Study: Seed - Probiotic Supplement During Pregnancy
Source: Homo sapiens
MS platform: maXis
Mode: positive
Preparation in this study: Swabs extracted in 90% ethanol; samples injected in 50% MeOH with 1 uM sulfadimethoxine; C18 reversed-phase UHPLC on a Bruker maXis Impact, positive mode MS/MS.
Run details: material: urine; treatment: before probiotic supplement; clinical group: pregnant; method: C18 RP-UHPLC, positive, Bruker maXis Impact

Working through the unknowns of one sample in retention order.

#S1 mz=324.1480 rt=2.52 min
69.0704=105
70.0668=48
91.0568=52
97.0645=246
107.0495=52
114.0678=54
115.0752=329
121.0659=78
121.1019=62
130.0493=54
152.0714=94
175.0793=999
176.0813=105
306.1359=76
Tentative formulas, best first: C13H26NO6S+, score 0.59. If right, neutral C13H25NO6S, [M+H]+. Assuming C13H26NO6S+: assigned ions: 175.0793 C8H15O2S+, 152.0714 C8H10NO2+, 130.0493 C5H8NO3+, 121.1019 C9H13+, 121.0659 C8H9O+, 115.0752 C6H11O2+, 107.0495 C7H7O+, 97.0645 C6H9O+, 91.0568 C4H11S+, 69.0704 C5H9+. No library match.

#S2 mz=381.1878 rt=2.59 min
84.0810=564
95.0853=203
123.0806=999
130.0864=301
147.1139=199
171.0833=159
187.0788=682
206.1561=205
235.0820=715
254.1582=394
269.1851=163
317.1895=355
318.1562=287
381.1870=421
Fragments with one fitting formula: 130.0864 C6H12NO2+, 123.0806 C8H11O+, 95.0853 C7H11+, 84.0810 C5H10N+. Possible markers: 84.0810 (lysine or pipecolate immonium). Tentative formulas, best first: C16H33N2O4S2+, score 0.37. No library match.

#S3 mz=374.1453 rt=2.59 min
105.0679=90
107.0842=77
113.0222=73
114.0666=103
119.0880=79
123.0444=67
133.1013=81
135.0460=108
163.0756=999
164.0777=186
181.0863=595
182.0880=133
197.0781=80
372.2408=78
Best ion formula, uncertain: C16H24NO9+. This spectrum alone may not be enough to confirm it.
Peaks:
- 123.0444 C7H7O2+
- 133.1013 C10H13+
- 163.0756 C10H11O2+
- 181.0863 C10H13O3+

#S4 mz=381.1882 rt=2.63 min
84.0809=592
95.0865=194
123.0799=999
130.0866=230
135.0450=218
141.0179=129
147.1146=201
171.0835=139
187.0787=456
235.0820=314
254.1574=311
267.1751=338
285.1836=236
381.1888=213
Fragments with one fitting formula: 130.0866 C6H12NO2+, 84.0809 C5H10N+. Possible markers: 84.0809 (lysine or pipecolate immonium). Formula: undetermined. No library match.

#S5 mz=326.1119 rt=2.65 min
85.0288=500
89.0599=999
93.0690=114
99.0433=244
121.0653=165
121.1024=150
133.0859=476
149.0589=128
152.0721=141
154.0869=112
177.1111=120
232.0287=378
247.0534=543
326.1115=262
Likely indol-3-ylacetylglutamine, NC(=O)CCC(NC(=O)Cc1c[nH]c2ccccc12)C(=O)O (C15H17N3O4, [M+Na]+). Likely class: Carboxylic acids and derivatives. This scan alone may not settle the call.
Peaks:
- 85.0288 C4H5O2+
- 121.0653 C8H9O+
- 149.0589 C7H7N3O+•
- 154.0869 C8H12NO2+
- 326.1115 precursor
Possible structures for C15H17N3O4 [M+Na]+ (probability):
- indol-3-ylacetylglutamine, NC(=O)CCC(NC(=O)Cc1c[nH]c2ccccc12)C(=O)O 70%
- NC(=O)CCC(NC(=O)Cc1cc2ccccc2[nH]1)C(=O)O 3%
- none of these 27%

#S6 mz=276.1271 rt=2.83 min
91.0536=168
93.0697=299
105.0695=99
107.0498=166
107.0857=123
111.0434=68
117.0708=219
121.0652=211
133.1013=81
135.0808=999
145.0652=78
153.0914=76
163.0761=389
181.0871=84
Best ion formula, uncertain: C12H22NO4S+.
Peaks:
- 91.0536 C7H7+
- 93.0697 C7H9+
- 105.0695 C8H9+
- 107.0498 C7H7O+
- 107.0857 C8H11+
- 111.0434 C6H7O2+
- 117.0708 C9H9+
- 121.0652 C8H9O+
- 133.1013 C10H13+
- 135.0808 C9H11O+
- 145.0652 C10H9O+
- 153.0914 C9H13O2+
- 163.0761 C10H11O2+
- 181.0871 C10H13O3+ (C2H9NOS lost)

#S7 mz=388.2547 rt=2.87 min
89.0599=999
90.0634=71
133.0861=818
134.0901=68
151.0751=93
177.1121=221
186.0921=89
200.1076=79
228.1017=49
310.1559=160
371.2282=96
Likely Octaethylene glycol, OCCOCCOCCOCCOCCOCCOCCOCCO (C16H34O9, [M+NH4]+). Likely class: Organooxygen compounds.
Peaks:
- 89.0599 C4H9O2+ from *CCOCCO
- 133.0861 C6H13O3+ from *CCOCCOCCO
- 151.0751 C9H11O2+
- 177.1121 C8H17O4+ from *CCOCCOCCOCCO
- 186.0921 C12H12NO+
- 200.1076 C13H14NO+
- 371.2282 C16H35O9+ (NH3 lost)
Possible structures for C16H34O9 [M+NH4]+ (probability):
- Octaethylene glycol, OCCOCCOCCOCCOCCOCCOCCOCCO 90%
- none of these 10%

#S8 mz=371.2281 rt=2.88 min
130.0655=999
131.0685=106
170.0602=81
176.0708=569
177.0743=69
The ion is C16H35O9+. This scan alone may not settle the call. Some main peaks are unassigned, so the spectrum may be mixed.

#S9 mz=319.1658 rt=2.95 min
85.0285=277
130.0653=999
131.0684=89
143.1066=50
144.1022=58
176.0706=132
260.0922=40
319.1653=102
Tentatively C[N+](C)(C)CC(CC(=O)[O-])OC(=O)Cc1c[nH]c2ccccc12 (C17H22N2O4, [M+H]+). Likely class: Indoles and derivatives.
Peaks:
- 85.0285 C4H5O2+
- 130.0653 C9H8N+
- 143.1066 C8H15O2+
- 144.1022 C7H14NO2+
- 176.0706 C10H10NO2+
- 260.0922 C14H14NO4+ (C3H9N lost)
- 319.1653 precursor
Possible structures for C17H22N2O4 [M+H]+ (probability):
- C[N+](C)(C)CC(CC(=O)[O-])OC(=O)Cc1c[nH]c2ccccc12 64%
- none of these 36%

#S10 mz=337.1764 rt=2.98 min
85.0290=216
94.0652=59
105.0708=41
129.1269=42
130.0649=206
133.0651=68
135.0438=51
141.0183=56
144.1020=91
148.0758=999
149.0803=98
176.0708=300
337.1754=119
Best ion formula, uncertain: C17H25N2O5+.
Peaks:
- 85.0290 C4H5O2+
- 94.0652 C6H8N+
- 105.0708 C8H9+
- 129.1269 C8H17O+
- 130.0649 C9H8N+
- 133.0651 C9H9O+
- 135.0438 C8H7O2+
- 141.0183 C6H5O4+
- 144.1020 C7H14NO2+
- 148.0758 C9H10NO+
- 176.0708 C10H10NO2+
- 337.1754 precursor
Possible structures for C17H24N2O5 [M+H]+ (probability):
- C[N+](C)(C)CC(CC(=O)[O-])OC(=O)CCC(=O)Nc1ccccc1 (in silico) 14%
- none of these 86%

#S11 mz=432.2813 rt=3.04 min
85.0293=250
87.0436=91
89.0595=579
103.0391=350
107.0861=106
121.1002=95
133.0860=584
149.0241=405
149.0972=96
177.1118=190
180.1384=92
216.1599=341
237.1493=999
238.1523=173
The ion is C18H42NO10+. Likely class: Organooxygen compounds. This scan alone may not settle the call.
Peaks:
- 85.0293 C4H5O2+
- 87.0436 C4H7O2+
- 89.0595 C4H9O2+
- 103.0391 C4H7O3+
- 107.0861 C8H11+
- 133.0860 C6H13O3+
- 149.0241 C8H5O3+
- 149.0972 C10H13O+
- 177.1118 C8H17O4+
- 180.1384 C11H18NO+
- 216.1599 C11H22NO3+
- 237.1493 C14H21O3+

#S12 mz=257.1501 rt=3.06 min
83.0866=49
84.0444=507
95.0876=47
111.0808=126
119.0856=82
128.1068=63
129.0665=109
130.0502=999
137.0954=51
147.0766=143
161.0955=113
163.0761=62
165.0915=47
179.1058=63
C12H21N2O4+; most likely C12H20N2O4 as [M+H]+. No structure assigned. Likely class: Carboxylic acids and derivatives. This scan alone may not settle the call.
Peaks:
- 83.0866 C6H11+
- 84.0444 C4H6NO+
- 111.0808 C7H11O+
- 119.0856 C9H11+
- 128.1068 C7H14NO+
- 129.0665 C5H9N2O2+
- 130.0502 C5H8NO3+
- 137.0954 C9H13O+
- 147.0766 C5H11N2O3+
- 161.0955 C11H13O+ (CH8N2O3 lost)
- 163.0761 C10H11O2+ (C2H10N2O2 lost)
- 165.0915 C10H13O2+ (C2H8N2O2 lost)
Possible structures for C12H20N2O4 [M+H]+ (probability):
- N(2)-[(2E)-3-methylhex-2-enoyl]-glutamine, CCCC(C)=CC(=O)NC(CCC(N)=O)C(=O)O 14%
- 5-amino-2-(hept-2-enoylamino)-5-oxopentanoic acid, CCCCC=CC(=O)NC(CCC(N)=O)C(=O)O (in silico) 13%
- none of these 73%

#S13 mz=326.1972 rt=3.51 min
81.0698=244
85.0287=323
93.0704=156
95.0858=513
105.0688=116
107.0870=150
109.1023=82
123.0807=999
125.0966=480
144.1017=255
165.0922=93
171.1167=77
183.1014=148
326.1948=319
Best ion formula, uncertain: C17H28NO5+. Another ion of the same compound would help confirm this.
Peaks:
- 81.0698 C6H9+
- 85.0287 C4H5O2+
- 93.0704 C7H9+
- 95.0858 C7H11+
- 109.1023 C8H13+
- 123.0807 C8H11O+
- 125.0966 C8H13O+
- 144.1017 C7H14NO2+
- 165.0922 C10H13O2+
- 171.1167 C13H15+
- 183.1014 C10H15O3+
- 326.1948 precursor

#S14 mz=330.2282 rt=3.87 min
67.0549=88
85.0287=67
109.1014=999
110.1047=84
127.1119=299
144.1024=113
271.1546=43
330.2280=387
C17H32NO5+; most likely C17H31NO5 as [M+H]+. No structure assigned.
Peaks:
- 67.0549 C5H7+
- 85.0287 C4H5O2+
- 109.1014 C8H13+
- 127.1119 C8H15O+
- 144.1024 C7H14NO2+
- 271.1546 C14H23O5+ (C3H9N lost)
- 330.2280 precursor

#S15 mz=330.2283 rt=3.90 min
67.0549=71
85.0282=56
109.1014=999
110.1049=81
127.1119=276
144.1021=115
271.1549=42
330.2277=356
C17H32NO5+; most likely C17H31NO5 as [M+H]+. No structure assigned.
Peaks:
- 67.0549 C5H7+
- 85.0282 C4H5O2+
- 109.1014 C8H13+
- 127.1119 C8H15O+
- 144.1021 C7H14NO2+
- 271.1549 C14H23O5+ (C3H9N lost)
- 330.2277 precursor

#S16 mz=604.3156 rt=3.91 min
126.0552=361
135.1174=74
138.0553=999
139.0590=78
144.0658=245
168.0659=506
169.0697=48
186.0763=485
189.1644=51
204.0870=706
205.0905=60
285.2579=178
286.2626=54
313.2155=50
Fragments with one fitting formula: 168.0659 C8H10NO3+, 144.0658 C6H10NO3+, 138.0553 C7H8NO2+, 135.1174 C10H15+, 126.0552 C6H8NO2+. Formula: undetermined. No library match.

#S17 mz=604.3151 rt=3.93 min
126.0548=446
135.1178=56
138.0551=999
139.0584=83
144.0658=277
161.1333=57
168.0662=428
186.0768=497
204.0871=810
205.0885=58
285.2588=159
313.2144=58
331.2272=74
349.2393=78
Fragments with one fitting formula: 168.0662 C8H10NO3+, 144.0658 C6H10NO3+, 138.0551 C7H8NO2+, 126.0548 C6H8NO2+. Formula: undetermined. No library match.

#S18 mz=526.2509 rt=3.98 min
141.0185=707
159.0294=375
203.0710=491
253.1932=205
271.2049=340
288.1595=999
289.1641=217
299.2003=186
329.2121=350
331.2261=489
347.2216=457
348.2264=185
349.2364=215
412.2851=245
The ion is C22H40NO13+. This scan alone may not settle the call.
Peaks:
- 141.0185 C6H5O4+
- 159.0294 C6H7O5+
- 203.0710 C12H11O3+
- 288.1595 C17H22NO3+
- 299.2003 C20H27O2+
- 329.2121 C21H29O3+
- 347.2216 C21H31O4+

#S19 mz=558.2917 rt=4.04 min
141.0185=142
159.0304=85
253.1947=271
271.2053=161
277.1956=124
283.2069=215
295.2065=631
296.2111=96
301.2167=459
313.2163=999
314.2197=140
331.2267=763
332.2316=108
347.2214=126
C27H44NO11+; most likely C27H40O11 as [M+NH4]+. No structure assigned. Likely class: Steroids and steroid derivatives.
Peaks:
- 141.0185 C6H5O4+
- 253.1947 C19H25+
- 271.2053 C19H27O+
- 277.1956 C21H25+
- 283.2069 C20H27O+
- 295.2065 C21H27O+
- 301.2167 C20H29O2+
- 313.2163 C21H29O2+
- 331.2267 C21H31O3+
- 347.2214 C21H31O4+

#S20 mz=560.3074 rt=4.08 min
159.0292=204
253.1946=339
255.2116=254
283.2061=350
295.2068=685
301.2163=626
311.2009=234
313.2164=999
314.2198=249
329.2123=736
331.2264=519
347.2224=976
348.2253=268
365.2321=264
Best ion formula, uncertain: C27H46NO11+.
Peaks:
- 159.0292 C6H7O5+
- 253.1946 C19H25+
- 255.2116 C19H27+
- 283.2061 C20H27O+
- 295.2068 C21H27O+
- 301.2163 C20H29O2+
- 331.2264 C21H31O3+
- 347.2224 C21H31O4+
- 365.2321 C21H33O5+
Possible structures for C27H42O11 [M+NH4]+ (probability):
- Cortolone-3-glucuronide, CC12CC(OC3OC(C(=O)O)C(O)C(O)C3O)CCC1CCC1C2C(=O)CC2(C)C1CCC2(O)C(O)CO 23%
- CC12CCC(O)CC1CCC1C2C(O)CC2(C)C1CCC2(O)C(=O)COC1OC(C(=O)O)C(O)C(O)C1O 6%
- CC12CCC(OC3OC(C(=O)O)C(O)C(O)C3O)CC1CCC1C2C(=O)CC2(C)C1CCC2(O)C(O)CO 3%
- none of these 68%

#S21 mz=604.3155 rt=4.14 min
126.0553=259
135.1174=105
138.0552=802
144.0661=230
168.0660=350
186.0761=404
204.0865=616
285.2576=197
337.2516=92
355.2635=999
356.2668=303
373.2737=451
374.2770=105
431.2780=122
Fragments with one fitting formula: 168.0660 C8H10NO3+, 144.0661 C6H10NO3+, 138.0552 C7H8NO2+, 135.1174 C10H15+, 126.0553 C6H8NO2+. Formula: undetermined. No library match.

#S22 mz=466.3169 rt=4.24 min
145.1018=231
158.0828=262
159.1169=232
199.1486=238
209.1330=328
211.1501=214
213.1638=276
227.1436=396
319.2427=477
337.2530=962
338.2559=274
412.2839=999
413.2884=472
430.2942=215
The ion is C26H44NO6+. Likely class: Steroids and steroid derivatives.
Peaks:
- 145.1018 C11H13+
- 159.1169 C12H15+
- 199.1486 C15H19+
- 209.1330 C16H17+
- 213.1638 C16H21+
- 227.1436 C16H19O+
- 319.2427 C24H31+
- 337.2530 C24H33O+

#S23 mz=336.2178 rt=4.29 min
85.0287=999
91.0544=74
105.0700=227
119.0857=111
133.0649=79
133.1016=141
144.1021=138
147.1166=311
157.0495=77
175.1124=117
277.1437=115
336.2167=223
A weak lead: CAR 12:4, C19H29NO4, [M+H]+.
Peaks:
- 85.0287 C4H5O2+
- 91.0544 C7H7+
- 105.0700 C8H9+
- 119.0857 C9H11+
- 133.0649 C9H9O+
- 133.1016 C10H13+
- 144.1021 C7H14NO2+
- 147.1166 C11H15+
- 157.0495 C7H9O4+
- 175.1124 C12H15O+
- 277.1437 C16H21O4+ (C3H9N lost)
- 336.2167 precursor

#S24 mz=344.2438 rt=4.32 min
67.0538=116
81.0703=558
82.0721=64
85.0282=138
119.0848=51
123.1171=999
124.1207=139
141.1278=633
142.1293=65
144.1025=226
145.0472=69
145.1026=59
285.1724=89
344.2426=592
C18H34NO5+; most likely C18H33NO5 as [M+H]+. No structure assigned.
Peaks:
- 67.0538 C5H7+
- 81.0703 C6H9+
- 85.0282 C4H5O2+
- 119.0848 C9H11+
- 123.1171 C9H15+
- 141.1278 C9H17O+
- 144.1025 C7H14NO2+
- 344.2426 precursor

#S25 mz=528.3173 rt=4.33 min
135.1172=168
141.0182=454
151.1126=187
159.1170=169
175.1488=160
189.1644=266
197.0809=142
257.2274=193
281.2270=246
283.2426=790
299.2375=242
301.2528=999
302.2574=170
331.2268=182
C27H46NO9+; most likely C27H42O9 as [M+NH4]+. No structure assigned. Likely class: Steroids and steroid derivatives.
Peaks:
- 135.1172 C10H15+
- 141.0182 C6H5O4+
- 151.1126 C10H15O+
- 159.1170 C12H15+
- 175.1488 C13H19+
- 189.1644 C14H21+
- 197.0809 C10H13O4+
- 257.2274 C19H29+
- 281.2270 C21H29+
- 283.2426 C21H31+
- 299.2375 C21H31O+
- 301.2528 C21H33O+
- 331.2268 C21H31O3+

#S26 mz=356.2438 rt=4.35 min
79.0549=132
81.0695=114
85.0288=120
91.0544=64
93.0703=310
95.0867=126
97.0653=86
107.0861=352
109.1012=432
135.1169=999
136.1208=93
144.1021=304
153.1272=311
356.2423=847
C19H34NO5+; most likely C19H33NO5 as [M+H]+. No structure assigned.
Peaks:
- 79.0549 C6H7+
- 81.0695 C6H9+
- 85.0288 C4H5O2+
- 91.0544 C7H7+
- 93.0703 C7H9+
- 97.0653 C6H9O+
- 107.0861 C8H11+
- 109.1012 C8H13+
- 135.1169 C10H15+
- 144.1021 C7H14NO2+
- 153.1272 C10H17O+
- 356.2423 precursor

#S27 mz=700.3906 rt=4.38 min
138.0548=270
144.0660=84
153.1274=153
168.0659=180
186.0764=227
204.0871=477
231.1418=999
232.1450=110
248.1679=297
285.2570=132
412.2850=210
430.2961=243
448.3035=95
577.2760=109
C35H58NO13+; most likely C35H57NO13 as [M+H]+. No structure assigned. This scan alone may not settle the call.
Peaks:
- 138.0548 C7H8NO2+
- 144.0660 C6H10NO3+
- 153.1274 C10H17O+
- 168.0659 C8H10NO3+
- 186.0764 C8H12NO4+
- 204.0871 C8H14NO5+
- 412.2850 C26H38NO3+
- 430.2961 C26H40NO4+

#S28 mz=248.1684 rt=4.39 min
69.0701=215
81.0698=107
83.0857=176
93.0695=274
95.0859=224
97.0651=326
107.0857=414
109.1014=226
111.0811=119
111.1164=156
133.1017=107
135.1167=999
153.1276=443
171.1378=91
Tentative formulas, best first: C12H26NO2S+, score 0.86. If right, neutral C12H25NO2S, [M+H]+. Assuming C12H26NO2S+: assigned ions: 171.1378 C10H19O2+, 153.1276 C10H17O+, 135.1167 C10H15+, 133.1017 C10H13+, 111.1164 C8H15+, 111.0811 C7H11O+, 109.1014 C8H13+, 107.0857 C8H11+, 97.0651 C6H9O+, 95.0859 C7H11+, 93.0695 C7H9+, 83.0857 C6H11+, 81.0698 C6H9+, 69.0701 C5H9+. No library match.

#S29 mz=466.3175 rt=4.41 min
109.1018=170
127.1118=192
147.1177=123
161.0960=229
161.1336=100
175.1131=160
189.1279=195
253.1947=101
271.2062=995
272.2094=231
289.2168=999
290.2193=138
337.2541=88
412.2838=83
Best ion formula, uncertain: C26H44NO6+.
Peaks:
- 109.1018 C8H13+
- 127.1118 C8H15O+
- 147.1177 C11H15+
- 161.0960 C11H13O+
- 161.1336 C12H17+
- 189.1279 C13H17O+
- 253.1947 C19H25+
- 271.2062 C19H27O+
- 289.2168 C19H29O2+
- 337.2541 C24H33O+
